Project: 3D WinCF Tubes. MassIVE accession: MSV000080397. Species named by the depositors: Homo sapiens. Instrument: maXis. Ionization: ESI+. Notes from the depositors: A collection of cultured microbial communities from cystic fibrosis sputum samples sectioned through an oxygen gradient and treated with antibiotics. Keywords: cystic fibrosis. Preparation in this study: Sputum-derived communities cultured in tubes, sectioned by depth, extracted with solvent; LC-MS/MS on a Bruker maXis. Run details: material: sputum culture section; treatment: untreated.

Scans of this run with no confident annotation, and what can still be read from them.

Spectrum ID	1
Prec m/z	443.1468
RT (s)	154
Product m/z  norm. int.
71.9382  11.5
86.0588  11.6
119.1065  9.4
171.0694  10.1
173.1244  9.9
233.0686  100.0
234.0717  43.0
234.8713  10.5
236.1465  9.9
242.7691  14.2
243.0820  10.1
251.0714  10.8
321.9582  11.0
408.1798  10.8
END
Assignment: Tentatively Pyocyanin, C[n+]1c2ccccc2nc2c([O-])cccc21 (C13H10N2O, [2M+Na]+). Another ion of the same compound would help confirm this. Estimated probability 0.58.
Peak assignments: m/z 86.0588 C4H8NO+

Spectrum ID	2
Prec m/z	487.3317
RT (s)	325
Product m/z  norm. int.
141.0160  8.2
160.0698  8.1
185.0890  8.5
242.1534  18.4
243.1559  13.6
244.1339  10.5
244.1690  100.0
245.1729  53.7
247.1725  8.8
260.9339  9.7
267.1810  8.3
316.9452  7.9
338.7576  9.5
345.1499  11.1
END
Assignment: Composition C32H43N2O2+; not identified further. This scan alone may not settle the call. Estimated probability 0.97.
Peak assignments: m/z 244.1690 C16H22NO+; m/z 244.1339 C15H18NO2+; m/z 242.1534 C16H20NO+

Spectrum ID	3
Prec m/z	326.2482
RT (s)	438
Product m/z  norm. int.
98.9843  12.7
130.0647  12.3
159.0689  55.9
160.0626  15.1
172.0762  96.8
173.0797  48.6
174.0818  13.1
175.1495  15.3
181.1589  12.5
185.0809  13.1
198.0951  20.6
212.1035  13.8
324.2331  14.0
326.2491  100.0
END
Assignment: Ion formula probably C22H32NO+.

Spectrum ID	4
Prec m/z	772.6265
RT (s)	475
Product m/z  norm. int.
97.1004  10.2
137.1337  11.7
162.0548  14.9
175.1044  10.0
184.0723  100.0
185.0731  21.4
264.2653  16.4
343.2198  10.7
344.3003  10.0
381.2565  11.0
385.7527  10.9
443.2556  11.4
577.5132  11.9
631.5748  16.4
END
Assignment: Ion formula probably C44H87NO7P+. This scan alone may not settle the call. Estimated probability 0.75.
Peak assignments: m/z 631.5748 C38H80O4P+; m/z 264.2653 C18H34N+; m/z 184.0723 C5H15NO4P+; m/z 162.0548 C9H8NO2+; m/z 97.1004 C7H13+

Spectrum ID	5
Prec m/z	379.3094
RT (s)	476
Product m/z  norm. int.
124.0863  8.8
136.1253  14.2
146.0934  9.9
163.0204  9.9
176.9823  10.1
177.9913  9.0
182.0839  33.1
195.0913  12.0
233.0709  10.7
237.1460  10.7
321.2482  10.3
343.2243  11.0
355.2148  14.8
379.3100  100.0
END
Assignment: Ion formula probably C24H40N2Na+. This scan alone may not settle the call.

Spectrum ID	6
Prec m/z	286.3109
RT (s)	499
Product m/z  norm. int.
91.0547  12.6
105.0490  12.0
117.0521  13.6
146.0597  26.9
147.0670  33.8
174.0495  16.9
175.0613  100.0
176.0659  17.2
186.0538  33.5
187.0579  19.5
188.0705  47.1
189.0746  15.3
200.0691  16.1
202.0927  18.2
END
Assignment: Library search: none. No confident formula.

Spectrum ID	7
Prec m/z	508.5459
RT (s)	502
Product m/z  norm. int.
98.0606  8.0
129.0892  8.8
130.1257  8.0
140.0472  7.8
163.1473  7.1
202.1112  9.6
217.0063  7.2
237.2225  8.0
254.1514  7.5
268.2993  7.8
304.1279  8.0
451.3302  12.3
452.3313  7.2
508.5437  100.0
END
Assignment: Ion formula probably C34H70NO+. This scan alone may not settle the call.

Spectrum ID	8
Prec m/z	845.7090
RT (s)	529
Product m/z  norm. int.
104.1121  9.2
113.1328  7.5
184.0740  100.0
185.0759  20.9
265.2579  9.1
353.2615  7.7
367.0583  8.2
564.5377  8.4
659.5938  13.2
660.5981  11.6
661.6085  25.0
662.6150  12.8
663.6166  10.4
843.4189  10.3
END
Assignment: A weak lead: PC O-40:2, C48H94NO7P, [M+NH4]+. Estimated probability 0.57.
Peak assignments: m/z 662.6150 C39H85NO4P+; m/z 113.1328 C8H17+

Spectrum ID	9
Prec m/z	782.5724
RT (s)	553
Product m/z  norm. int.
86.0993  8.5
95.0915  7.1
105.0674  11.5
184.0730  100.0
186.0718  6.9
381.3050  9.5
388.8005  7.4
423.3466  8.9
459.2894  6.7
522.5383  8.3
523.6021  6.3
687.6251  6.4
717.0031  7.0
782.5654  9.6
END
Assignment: Likely formula C44H80NO8P ([M+H]+, ion C44H81NO8P+). Likely class: Glycerophospholipids. Estimated probability 0.78.
Peak assignments: m/z 782.5654 C44H81NO8P+ (precursor); m/z 459.2894 C24H44O6P+; m/z 423.3466 C26H47O4+; m/z 184.0730 C5H15NO4P+

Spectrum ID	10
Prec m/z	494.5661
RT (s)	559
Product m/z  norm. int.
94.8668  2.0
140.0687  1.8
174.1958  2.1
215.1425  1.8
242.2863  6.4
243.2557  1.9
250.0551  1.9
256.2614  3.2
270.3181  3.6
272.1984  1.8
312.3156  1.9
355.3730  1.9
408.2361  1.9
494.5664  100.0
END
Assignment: Ion formula probably C34H72N+.

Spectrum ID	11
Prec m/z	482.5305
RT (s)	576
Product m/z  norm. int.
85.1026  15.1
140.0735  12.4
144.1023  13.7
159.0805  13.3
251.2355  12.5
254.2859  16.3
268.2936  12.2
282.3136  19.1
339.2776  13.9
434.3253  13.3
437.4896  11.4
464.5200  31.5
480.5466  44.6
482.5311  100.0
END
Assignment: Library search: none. No confident formula. Neutral losses: H2O to 464.5200. Fragments with one fitting formula: 144.1023 C7H14NO2+.

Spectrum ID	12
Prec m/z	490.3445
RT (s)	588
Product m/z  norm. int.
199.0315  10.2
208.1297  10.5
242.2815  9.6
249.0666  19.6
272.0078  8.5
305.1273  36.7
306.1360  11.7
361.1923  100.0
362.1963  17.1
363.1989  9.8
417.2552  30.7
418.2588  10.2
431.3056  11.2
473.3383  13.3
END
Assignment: Ion formula probably C31H44N3O2+. This scan alone may not settle the call. Estimated probability 0.85.
Peak assignments: m/z 431.3056 C29H39N2O+ (loss of C2H5NO); m/z 417.2552 C27H33N2O2+ (loss of C4H11N); m/z 361.1923 C23H25N2O2+; m/z 305.1273 C19H17N2O2+; m/z 249.0666 C15H9N2O2+; m/z 242.2815 C16H36N+

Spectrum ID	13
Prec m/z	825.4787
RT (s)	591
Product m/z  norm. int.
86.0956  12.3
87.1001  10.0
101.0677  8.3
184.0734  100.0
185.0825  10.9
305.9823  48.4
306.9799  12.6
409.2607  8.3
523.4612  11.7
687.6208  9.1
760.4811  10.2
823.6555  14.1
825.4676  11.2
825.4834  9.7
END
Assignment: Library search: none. No confident formula. Fragments with one fitting formula: 86.0956 C5H12N+.

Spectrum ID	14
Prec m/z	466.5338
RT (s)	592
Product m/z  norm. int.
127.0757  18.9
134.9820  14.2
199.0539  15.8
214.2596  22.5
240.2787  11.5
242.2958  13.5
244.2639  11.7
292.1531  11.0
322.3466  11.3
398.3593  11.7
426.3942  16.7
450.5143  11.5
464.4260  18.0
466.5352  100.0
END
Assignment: Ion formula probably C32H68N+. Some main peaks are unassigned, so the spectrum may be mixed.

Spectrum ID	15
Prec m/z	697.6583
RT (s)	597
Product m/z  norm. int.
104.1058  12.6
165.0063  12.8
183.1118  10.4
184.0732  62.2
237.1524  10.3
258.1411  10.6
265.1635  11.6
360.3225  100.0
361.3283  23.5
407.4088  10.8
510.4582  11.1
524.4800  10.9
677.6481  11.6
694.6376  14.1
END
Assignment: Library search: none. No confident formula. Neutral losses: HF to 677.6481. Fragments with one fitting formula: 104.1058 C5H14NO+.

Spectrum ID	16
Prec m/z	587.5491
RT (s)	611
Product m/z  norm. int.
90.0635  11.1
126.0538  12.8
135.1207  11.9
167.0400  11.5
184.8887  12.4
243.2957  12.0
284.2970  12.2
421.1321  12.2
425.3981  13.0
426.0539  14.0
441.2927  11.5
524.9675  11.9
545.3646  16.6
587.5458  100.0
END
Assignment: Composition C36H72N2NaO2+; not identified further. Another ion of the same compound would help confirm this.

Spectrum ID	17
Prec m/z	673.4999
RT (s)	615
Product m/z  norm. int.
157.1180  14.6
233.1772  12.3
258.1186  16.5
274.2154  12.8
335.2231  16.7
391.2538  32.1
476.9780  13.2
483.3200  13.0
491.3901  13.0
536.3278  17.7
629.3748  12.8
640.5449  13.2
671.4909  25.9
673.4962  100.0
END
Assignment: Ion formula probably C39H70NaO7+. Another ion of the same compound would help confirm this. Some main peaks are unassigned, so the spectrum may be mixed.

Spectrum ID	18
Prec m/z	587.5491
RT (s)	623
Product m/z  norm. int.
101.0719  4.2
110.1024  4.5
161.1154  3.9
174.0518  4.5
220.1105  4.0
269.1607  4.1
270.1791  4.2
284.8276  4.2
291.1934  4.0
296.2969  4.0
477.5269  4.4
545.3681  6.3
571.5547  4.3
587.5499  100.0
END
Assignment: Composition C36H72N2NaO2+; not identified further. Another ion of the same compound would help confirm this.

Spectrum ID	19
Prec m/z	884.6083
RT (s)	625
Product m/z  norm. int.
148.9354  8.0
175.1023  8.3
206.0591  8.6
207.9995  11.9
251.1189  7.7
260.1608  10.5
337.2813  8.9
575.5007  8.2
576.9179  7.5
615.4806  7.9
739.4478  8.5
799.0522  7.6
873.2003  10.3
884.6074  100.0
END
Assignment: Composition C46H87NNaO13+; not identified further. Another ion of the same compound would help confirm this.

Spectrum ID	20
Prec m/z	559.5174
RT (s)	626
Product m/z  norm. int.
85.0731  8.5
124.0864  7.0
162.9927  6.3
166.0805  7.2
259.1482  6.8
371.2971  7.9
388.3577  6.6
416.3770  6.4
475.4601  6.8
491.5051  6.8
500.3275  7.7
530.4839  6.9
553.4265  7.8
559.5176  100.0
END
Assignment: Ion formula probably C34H68N2NaO2+. Another ion of the same compound would help confirm this.

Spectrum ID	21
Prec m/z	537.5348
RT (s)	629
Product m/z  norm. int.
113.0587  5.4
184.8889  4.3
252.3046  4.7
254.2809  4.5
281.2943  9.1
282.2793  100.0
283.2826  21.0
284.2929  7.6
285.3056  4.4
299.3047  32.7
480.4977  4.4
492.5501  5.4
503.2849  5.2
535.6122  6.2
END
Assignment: Ion formula probably C34H69N2O2+. Estimated probability 0.59.
Possible structures for C34H68N2O2 [M+H]+ (probability): N-[2-(hexadecanoylamino)ethyl]hexadecanamide, CCCCCCCCCCCCCCCC(=O)NCCNC(=O)CCCCCCCCCCCCCCC 0.20; 2-hexyl-N-[2-(2-hexyldecanoylamino)ethyl]decanamide, CCCCCCCCC(CCCCCC)C(=O)NCCNC(=O)C(CCCCCC)CCCCCCCC 0.05; other 0.75
Peak assignments: m/z 299.3047 C18H39N2O+; m/z 284.2929 C18H38NO+; m/z 282.2793 C18H36NO+; m/z 281.2943 C18H37N2+; m/z 113.0587 C6H9O2+

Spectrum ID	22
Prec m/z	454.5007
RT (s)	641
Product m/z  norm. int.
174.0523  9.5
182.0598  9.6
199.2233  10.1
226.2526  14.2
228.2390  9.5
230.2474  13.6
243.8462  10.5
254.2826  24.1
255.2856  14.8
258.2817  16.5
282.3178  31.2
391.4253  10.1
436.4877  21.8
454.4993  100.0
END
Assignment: Ion formula probably C30H64NO+. This scan alone may not settle the call.

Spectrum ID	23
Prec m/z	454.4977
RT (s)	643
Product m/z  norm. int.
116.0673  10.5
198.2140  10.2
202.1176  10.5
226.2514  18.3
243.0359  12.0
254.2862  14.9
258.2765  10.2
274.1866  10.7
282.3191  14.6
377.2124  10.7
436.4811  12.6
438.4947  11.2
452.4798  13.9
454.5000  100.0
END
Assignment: Ion formula probably C30H64NO+.

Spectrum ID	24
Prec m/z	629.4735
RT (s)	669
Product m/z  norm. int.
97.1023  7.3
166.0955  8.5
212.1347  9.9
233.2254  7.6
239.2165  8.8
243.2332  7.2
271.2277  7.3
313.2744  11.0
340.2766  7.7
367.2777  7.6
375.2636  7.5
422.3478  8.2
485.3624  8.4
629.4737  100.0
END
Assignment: Ion formula probably C37H66NaO6+. Another ion of the same compound would help confirm this.

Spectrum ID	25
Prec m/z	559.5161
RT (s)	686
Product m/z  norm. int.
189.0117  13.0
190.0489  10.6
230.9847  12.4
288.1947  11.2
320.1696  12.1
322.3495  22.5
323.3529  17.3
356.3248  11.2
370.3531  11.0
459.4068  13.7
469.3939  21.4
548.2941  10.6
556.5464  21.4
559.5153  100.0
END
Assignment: Ion formula probably C34H68N2NaO2+. Another ion of the same compound would help confirm this.

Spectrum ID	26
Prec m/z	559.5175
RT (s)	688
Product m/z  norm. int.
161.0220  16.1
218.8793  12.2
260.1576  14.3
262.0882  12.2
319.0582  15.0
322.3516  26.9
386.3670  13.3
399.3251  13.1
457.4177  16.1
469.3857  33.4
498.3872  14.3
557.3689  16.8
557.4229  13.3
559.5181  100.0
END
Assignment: Ion formula probably C34H68N2NaO2+. Another ion of the same compound would help confirm this.

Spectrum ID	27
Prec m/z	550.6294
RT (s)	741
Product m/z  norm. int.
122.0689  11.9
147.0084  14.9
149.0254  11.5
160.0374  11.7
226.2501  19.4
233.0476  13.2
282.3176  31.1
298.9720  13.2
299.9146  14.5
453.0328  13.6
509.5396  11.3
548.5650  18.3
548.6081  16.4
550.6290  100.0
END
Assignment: Ion formula probably C38H80N+. Some main peaks are unassigned, so the spectrum may be mixed.

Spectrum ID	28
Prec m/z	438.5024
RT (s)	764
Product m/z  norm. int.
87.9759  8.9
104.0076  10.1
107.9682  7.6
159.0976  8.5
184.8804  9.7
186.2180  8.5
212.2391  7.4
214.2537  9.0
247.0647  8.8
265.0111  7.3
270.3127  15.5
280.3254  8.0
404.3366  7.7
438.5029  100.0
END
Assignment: Ion formula probably C30H64N+.
